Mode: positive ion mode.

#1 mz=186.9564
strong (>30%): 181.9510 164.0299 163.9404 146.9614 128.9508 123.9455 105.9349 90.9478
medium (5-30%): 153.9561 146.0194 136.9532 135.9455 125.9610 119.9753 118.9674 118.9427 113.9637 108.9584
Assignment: Reads as inorganic or metal-containing ion. RT 8.3 min.

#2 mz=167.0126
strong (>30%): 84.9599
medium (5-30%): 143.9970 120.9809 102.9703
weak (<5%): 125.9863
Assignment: Reads as inorganic or metal-containing ion. RT 8.3 min.

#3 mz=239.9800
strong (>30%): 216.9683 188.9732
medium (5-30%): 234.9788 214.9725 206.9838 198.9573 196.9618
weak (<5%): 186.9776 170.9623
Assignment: Reads as inorganic or metal-containing ion. RT 8.3 min.

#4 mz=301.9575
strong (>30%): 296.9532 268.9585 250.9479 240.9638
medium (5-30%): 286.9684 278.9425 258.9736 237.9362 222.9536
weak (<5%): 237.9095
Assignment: Reads as inorganic or metal-containing ion. RT 8.3 min.

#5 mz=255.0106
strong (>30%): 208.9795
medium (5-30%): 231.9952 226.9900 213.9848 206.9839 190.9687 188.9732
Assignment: Reads as inorganic or metal-containing ion. RT 8.3 min.

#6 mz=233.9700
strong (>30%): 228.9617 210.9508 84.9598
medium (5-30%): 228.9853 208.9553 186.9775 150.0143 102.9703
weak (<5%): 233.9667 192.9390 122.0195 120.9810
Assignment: Reads as inorganic or metal-containing ion. RT 8.4 min.

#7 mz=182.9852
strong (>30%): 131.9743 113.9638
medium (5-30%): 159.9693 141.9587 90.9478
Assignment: Reads as inorganic or metal-containing ion. RT 8.4 min.

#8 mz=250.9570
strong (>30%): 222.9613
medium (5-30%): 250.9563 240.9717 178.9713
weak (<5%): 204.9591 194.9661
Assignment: Reads as inorganic or metal-containing ion. RT 8.4 min.

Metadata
Mass spectrometer: Q-Exactive
Run type: blank
Title: Pseudonitzschia Metabolomes
Tags: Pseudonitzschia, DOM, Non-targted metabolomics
